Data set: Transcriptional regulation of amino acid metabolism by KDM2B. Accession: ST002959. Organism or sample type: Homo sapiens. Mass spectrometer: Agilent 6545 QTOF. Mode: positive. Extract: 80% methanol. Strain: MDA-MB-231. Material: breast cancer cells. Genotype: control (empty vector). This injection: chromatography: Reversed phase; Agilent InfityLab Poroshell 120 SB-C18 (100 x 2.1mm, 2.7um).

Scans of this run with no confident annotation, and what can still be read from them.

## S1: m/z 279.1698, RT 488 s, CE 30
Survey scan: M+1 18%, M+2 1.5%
86.0970 100 = C5H12N+
120.0810 11 = C8H10N+
166.0868 13 = C9H12NO2+
What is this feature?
[M+H]+ of C15H22N2O3; a weak lead is H-Leu-Phe-OH, CC(C)CC(N)C(=O)NC(Cc1ccccc1)C(=O)O or something close to it. Class: Carboxylic acids and derivatives.
Possible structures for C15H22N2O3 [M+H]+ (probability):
52% H-Leu-Phe-OH, CC(C)CC(N)C(=O)NC(Cc1ccccc1)C(=O)O
6% H-Ile-Phe, CCC(C)C(N)C(=O)NC(Cc1ccccc1)C(=O)O
42% none of these

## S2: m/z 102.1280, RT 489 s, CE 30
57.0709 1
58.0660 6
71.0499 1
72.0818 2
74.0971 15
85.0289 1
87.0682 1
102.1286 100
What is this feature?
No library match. No confident formula. Precursor loses C2H4 to 74.0971. Low-mass fragments fit 74.0971 C4H12N+.

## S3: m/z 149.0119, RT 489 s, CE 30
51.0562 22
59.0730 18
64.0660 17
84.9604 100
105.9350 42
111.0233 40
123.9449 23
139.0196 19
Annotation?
Reads as inorganic or metal-containing ion. This scan alone may not settle the call.
